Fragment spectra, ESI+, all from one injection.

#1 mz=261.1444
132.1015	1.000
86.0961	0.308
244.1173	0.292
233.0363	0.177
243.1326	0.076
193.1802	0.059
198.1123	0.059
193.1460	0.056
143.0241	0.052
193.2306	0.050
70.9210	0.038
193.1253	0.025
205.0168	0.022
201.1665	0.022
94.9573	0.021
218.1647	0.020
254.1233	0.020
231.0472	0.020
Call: [M+H]+ of C11H20N2O5; a weak lead is 2-[[(4S)-4-amino-4-carboxybutanoyl]amino]hexanoic acid, CCCCC(NC(=O)CCC(N)C(=O)O)C(=O)O or something close to it. Class: Carboxylic acids and derivatives. It comes off at 244 s.
Peaks:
m/z 86.0961 C5H12N+
m/z 132.1015 C6H14NO2+
m/z 198.1123 C10H16NO3+ loss of CH5NO2
m/z 243.1326 C11H19N2O4+ loss of H2O
m/z 244.1173 C11H18NO5+ loss of NH3

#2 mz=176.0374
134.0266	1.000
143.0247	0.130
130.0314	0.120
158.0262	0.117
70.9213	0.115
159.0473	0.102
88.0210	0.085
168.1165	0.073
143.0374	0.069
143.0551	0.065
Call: [M+H]+ of C6H9NO3S, probably CC(=O)N1CSCC1C(=O)O. It comes off at 247 s.
Peaks:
m/z 88.0210 C3H6NS+ loss of C3H4O3
m/z 130.0314 C5H8NOS+ loss of CH2O2
m/z 134.0266 C4H8NO2S+ loss of C2H2O
m/z 158.0262 C6H8NO2S+ loss of H2O
Chance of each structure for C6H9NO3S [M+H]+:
CC(=O)N1CSCC1C(=O)O: 0.82
N-Acetyl-thiaproline, CC(=O)N1CCSC1C(=O)O: 0.04
other: 0.14

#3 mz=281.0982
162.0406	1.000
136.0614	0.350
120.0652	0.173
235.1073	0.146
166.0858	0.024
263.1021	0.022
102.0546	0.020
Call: Tentatively 3-hydroxy-2-(7H-purin-6-ylcarbamoylamino)butanoic acid, CC(O)C(NC(=O)Nc1ncnc2nc[nH]c12)C(=O)O (C10H12N6O4, [M+H]+). It comes off at 255 s.
Peaks:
m/z 120.0652 C4H10NO3+
m/z 136.0614 C5H6N5+
m/z 162.0406 C6H4N5O+
Chance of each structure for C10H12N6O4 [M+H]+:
3-hydroxy-2-(7H-purin-6-ylcarbamoylamino)butanoic acid, CC(O)C(NC(=O)Nc1ncnc2nc[nH]c12)C(=O)O: 0.64
other: 0.36

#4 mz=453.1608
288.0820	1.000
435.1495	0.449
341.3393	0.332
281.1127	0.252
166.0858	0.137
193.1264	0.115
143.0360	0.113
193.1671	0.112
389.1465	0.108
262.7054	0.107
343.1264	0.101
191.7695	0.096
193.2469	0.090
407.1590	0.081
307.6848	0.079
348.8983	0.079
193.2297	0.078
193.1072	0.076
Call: Best ion formula, uncertain: C19H25N4O9+. It comes off at 256 s.
Peaks:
m/z 143.0360 C9H5NO+•
m/z 166.0858 C9H12NO2+
m/z 281.1127 C13H17N2O5+
m/z 288.0820 C10H14N3O7+
m/z 343.1264 C15H21NO8+•
m/z 435.1495 C19H23N4O8+ loss of H2O

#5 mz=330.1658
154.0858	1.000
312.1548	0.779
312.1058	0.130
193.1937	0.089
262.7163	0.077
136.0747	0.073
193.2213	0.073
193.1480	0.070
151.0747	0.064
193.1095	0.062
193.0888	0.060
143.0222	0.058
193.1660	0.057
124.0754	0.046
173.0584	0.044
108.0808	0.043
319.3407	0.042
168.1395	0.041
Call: Best ion formula, uncertain: C14H24N3O6+. It comes off at 259 s.
Peaks:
m/z 108.0808 C7H10N+
m/z 124.0754 C7H10NO+
m/z 136.0747 C8H10NO+
m/z 151.0747 C9H11O2+
m/z 154.0858 C8H12NO2+
m/z 173.0584 C11H9O2+
m/z 312.1548 C14H22N3O5+ loss of H2O

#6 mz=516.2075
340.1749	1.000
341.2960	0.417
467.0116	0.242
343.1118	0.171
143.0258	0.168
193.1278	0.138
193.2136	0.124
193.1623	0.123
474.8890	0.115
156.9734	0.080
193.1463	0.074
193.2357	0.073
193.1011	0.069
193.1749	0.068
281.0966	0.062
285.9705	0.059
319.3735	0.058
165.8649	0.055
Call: Best ion formula, uncertain: C23H34NO12+. Much of the strong signal is not assigned to this ion. It comes off at 260 s.

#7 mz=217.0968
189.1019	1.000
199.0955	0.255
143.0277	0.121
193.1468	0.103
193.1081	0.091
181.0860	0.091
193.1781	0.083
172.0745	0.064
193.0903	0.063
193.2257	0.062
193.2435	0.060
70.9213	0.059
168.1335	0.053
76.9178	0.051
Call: Likely formula C12H12N2O2 ([M+H]+, ion C12H13N2O2+). It comes off at 267 s.
Peaks:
m/z 172.0745 C11H10NO+ loss of CH3NO
m/z 189.1019 C11H13N2O+ loss of CO

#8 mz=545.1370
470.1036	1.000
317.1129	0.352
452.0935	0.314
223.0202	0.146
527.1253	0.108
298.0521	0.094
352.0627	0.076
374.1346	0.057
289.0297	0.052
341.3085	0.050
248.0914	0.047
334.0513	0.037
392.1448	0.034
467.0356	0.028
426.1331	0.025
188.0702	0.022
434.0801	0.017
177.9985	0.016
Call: Likely formula C21H28N4O9S2 ([M+H]+, ion C21H29N4O9S2+). It comes off at 272 s.
Peaks:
m/z 248.0914 C13H14NO4+
m/z 452.0935 C19H22N3O6S2+ loss of C2H7NO3
m/z 470.1036 C19H24N3O7S2+ loss of C2H5NO2
m/z 527.1253 C21H27N4O8S2+ loss of H2O
Chance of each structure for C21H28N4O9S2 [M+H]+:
NC(CSSCC(NC(=O)CCC(NC(=O)Cc1ccccc1)C(=O)O)C(=O)NCC(=O)O)C(=O)O (in silico): 0.17
other: 0.83

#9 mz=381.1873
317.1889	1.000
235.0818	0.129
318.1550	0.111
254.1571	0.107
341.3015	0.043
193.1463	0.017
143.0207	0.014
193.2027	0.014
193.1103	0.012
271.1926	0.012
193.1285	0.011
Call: Tentative formulas, best first: C16H33N2O4S2+ 0.17. It comes off at 273 s.

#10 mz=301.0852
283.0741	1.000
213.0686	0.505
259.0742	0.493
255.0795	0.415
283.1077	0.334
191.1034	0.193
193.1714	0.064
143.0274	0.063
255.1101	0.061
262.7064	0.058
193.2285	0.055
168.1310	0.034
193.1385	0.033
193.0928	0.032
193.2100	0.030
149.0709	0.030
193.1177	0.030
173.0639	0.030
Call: Best ion formula, uncertain: C20H13O3+. This scan alone may not settle the call. It comes off at 277 s.
Peaks:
m/z 213.0686 C17H9+ loss of C3H4O3
m/z 255.0795 C19H11O+ loss of CH2O2
m/z 259.0742 C18H11O2+ loss of C2H2O
m/z 283.0741 C20H11O2+ loss of H2O

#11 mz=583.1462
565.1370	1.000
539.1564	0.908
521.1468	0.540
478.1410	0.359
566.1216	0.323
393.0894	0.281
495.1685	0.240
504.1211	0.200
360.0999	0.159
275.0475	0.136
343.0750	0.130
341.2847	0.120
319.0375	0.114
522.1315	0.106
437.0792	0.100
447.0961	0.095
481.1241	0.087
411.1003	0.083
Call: Mass differences fit CO2 to 539.1564. Tentative formulas, best first: C33H24N2NaO7+ 0.09. It comes off at 289 s.

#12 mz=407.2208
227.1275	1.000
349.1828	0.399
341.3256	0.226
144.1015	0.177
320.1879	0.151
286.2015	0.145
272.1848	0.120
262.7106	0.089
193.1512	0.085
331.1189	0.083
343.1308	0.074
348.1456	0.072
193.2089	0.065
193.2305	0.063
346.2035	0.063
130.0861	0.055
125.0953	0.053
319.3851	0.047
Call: Best ion formula, uncertain: C18H35N2O6S+. It comes off at 300 s.
Peaks:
m/z 125.0953 C8H13O+
m/z 130.0861 C6H12NO2+
m/z 144.1015 C7H14NO2+
m/z 227.1275 C12H19O4+
m/z 272.1848 C14H26NO4+
m/z 286.2015 C15H28NO4+
m/z 320.1879 C15H30NO4S+ loss of C3H5NO2
m/z 346.2035 C17H32NO4S+ loss of CH3NO2
m/z 348.1456 C15H26NO6S+ loss of C3H9N

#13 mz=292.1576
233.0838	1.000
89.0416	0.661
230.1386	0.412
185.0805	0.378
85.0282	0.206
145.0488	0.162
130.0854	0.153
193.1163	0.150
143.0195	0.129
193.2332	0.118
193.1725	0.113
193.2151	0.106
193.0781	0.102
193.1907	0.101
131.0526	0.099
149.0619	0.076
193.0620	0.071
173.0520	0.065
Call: Mass differences fit C3H9N to 233.0838. Tentative formulas, best first: C13H26NO4S+ 0.75. The first would be C13H25NO4S as [M+H]+. If C13H26NO4S+: assigned ions: 233.0838 C10H17O4S+, 230.1386 C11H20NO4+, 185.0805 C9H13O4+, 149.0619 C6H13O2S+, 145.0488 C6H9O4+, 131.0526 C6H11OS+, 130.0854 C6H12NO2+, 89.0416 C4H9S+, 85.0282 C4H5O2+. It comes off at 302 s.

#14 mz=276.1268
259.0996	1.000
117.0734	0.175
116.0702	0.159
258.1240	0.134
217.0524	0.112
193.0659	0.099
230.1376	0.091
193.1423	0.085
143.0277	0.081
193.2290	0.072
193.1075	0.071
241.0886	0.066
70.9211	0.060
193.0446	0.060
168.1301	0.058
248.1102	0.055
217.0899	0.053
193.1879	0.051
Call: Mass differences fit NH3 to 259.0996, C3H9N to 217.0524. Tentative formulas, best first: C12H22NO4S+ 0.17. It comes off at 303 s.

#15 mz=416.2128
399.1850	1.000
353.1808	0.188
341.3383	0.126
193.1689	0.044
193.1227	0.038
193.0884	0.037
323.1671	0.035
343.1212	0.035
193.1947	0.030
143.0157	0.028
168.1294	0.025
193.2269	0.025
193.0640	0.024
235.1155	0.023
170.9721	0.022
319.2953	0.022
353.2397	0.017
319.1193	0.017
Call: Mass differences fit NH3 to 399.1850. Tentative formulas, best first: C20H35ClN3O2S+ 0.31. It comes off at 306 s.

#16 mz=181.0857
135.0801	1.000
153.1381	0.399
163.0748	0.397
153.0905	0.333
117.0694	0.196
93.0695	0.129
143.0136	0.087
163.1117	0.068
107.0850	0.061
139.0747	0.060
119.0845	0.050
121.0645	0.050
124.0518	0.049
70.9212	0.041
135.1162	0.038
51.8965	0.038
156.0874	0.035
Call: Likely formula C10H12O3 ([M+H]+, ion C10H13O3+). It comes off at 323 s.
Peaks:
m/z 93.0695 C7H9+ loss of C3H4O3
m/z 107.0850 C8H11+ loss of C2H2O3
m/z 117.0694 C9H9+ loss of CH2O2 + H2O
m/z 119.0845 C9H11+ loss of CH2O3
m/z 121.0645 C8H9O+ loss of C2H4O2
m/z 135.0801 C9H11O+ loss of CH2O2
m/z 139.0747 C8H11O2+ loss of C2H2O
m/z 153.0905 C9H13O2+ loss of CO
m/z 163.0748 C10H11O2+ loss of H2O

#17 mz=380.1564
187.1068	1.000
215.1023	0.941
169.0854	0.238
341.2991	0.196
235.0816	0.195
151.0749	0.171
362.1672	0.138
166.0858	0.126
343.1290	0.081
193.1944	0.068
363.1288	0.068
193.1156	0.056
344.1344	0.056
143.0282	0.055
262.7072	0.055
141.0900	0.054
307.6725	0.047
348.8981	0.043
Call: Not annotated. It comes off at 323 s.

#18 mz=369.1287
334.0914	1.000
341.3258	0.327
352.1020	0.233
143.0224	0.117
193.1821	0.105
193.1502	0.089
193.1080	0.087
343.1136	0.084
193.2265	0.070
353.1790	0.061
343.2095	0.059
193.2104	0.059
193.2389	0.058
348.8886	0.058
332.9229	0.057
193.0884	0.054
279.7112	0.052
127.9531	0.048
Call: Best ion formula, uncertain: C16H21N2O8+. This scan alone may not settle the call. It comes off at 327 s.
Peaks:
m/z 334.0914 C16H16NO7+ loss of H2O + NH3
m/z 343.1136 C14H19N2O8+ loss of C2H2
m/z 352.1020 C16H18NO8+ loss of NH3
Chance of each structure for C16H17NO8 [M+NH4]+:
Indolylacetylglucuronide, O=C(Cc1c[nH]c2ccccc12)OC1OC(C(=O)O)C(O)C(O)C1O: 0.14
O=C(O)Cc1cn(C2OC(C(=O)O)C(O)C(O)C2O)c2ccccc12 (in silico): 0.04
other: 0.82

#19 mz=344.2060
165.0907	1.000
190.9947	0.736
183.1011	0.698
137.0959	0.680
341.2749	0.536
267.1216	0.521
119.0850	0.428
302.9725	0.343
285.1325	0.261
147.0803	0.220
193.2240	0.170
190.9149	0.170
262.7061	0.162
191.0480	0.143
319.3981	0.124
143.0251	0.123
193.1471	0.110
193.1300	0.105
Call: Best ion formula, uncertain: C17H30NO6+. It comes off at 334 s.
Peaks:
m/z 119.0850 C9H11+
m/z 137.0959 C9H13O+
m/z 147.0803 C10H11O+
m/z 165.0907 C10H13O2+
m/z 183.1011 C10H15O3+
m/z 267.1216 C14H19O5+ loss of C3H11NO
m/z 285.1325 C14H21O6+ loss of C3H9N

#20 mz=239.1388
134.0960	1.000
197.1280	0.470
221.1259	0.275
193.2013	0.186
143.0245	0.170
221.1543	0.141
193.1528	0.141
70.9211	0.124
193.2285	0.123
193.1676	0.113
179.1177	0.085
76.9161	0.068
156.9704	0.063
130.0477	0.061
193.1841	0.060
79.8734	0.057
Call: Ion formula C12H19N2O3+; adduct and structure open. This scan alone may not settle the call. It comes off at 336 s.
Peaks:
m/z 134.0960 C9H12N+
m/z 179.1177 C10H15N2O+ loss of C2H4O2
m/z 197.1280 C10H17N2O2+ loss of C2H2O

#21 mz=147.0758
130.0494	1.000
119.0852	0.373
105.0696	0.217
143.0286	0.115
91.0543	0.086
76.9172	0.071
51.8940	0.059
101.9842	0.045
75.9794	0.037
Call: Likely Glutamine, NC(=O)CCC(N)C(=O)O or a close isomer (C5H10N2O3, [M+H]+). It comes off at 347 s.
Peaks:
m/z 130.0494 C5H8NO3+ loss of NH3
Chance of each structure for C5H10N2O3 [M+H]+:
Glutamine, NC(=O)CCC(N)C(=O)O: 0.46
other: 0.54

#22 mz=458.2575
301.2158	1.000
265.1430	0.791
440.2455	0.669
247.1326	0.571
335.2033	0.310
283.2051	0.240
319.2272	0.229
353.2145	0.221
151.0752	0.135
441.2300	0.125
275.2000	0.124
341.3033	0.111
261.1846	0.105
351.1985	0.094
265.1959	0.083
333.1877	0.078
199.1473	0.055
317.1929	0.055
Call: Best ion formula, uncertain: C23H40NO6S+. It comes off at 357 s.
Peaks:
m/z 151.0752 C9H11O2+
m/z 199.1473 C15H19+
m/z 247.1326 C15H19O3+
m/z 261.1846 C17H25O2+
m/z 265.1430 C15H21O4+
m/z 275.2000 C18H27O2+
m/z 283.2051 C20H27O+
m/z 301.2158 C20H29O2+
m/z 317.1929 C20H29OS+
m/z 319.2272 C20H31O3+
m/z 333.1877 C20H29O2S+
m/z 335.2033 C20H31O2S+
m/z 351.1985 C20H31O3S+
m/z 353.2145 C20H33O3S+
m/z 440.2455 C23H38NO5S+ loss of H2O
m/z 441.2300 C23H37O6S+ loss of NH3
Chance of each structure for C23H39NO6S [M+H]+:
eLTB3, CCCCCC=CCC(O)CC=CC=CC(SCC(N)C(=O)O)C(O)CCCC(=O)O: 0.08
CCCCCC(O)C=CC1C(SCC(N)C(=O)O)CC(=O)C1CCCCCCC(=O)O (in silico): 0.05
other: 0.87

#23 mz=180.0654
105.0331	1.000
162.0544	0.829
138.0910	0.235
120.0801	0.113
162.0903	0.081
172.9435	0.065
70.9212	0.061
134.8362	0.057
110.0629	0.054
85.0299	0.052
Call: Tentatively Hippuric acid, O=C(O)CNC(=O)c1ccccc1 (C9H9NO3, [M+H]+). It comes off at 369 s.
Peaks:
m/z 105.0331 C7H5O+ loss of C2H5NO2
m/z 162.0544 C9H8NO2+ loss of H2O
Chance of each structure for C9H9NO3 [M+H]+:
Hippuric acid, O=C(O)CNC(=O)c1ccccc1: 0.57
other: 0.43

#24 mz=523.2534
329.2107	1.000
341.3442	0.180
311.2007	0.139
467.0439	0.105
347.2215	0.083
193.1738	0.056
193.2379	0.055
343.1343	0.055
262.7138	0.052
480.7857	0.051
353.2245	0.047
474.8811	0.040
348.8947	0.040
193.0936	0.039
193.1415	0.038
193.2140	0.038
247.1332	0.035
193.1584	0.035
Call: Likely formula C27H38O10 ([M+H]+, ion C27H39O10+). It comes off at 376 s.
Peaks:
m/z 311.2007 C21H27O2+
m/z 329.2107 C21H29O3+
m/z 347.2215 C21H31O4+

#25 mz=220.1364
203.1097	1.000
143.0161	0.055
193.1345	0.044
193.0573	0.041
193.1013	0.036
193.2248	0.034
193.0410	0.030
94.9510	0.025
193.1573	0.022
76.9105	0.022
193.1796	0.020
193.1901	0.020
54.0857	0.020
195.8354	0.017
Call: Best ion formula, uncertain: C10H22NO2S+. It comes off at 378 s.
Peaks:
m/z 203.1097 C10H19O2S+ loss of NH3

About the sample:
Species: Homo sapiens
Mass spectrometer: LTQ Orbitrap
Sample metadata: treatment: blueberry (Vaccinium corymbosum) supplement; material: urine; time: 0 min; method: positive ionization, DDA, LTQ Orbitrap
Project: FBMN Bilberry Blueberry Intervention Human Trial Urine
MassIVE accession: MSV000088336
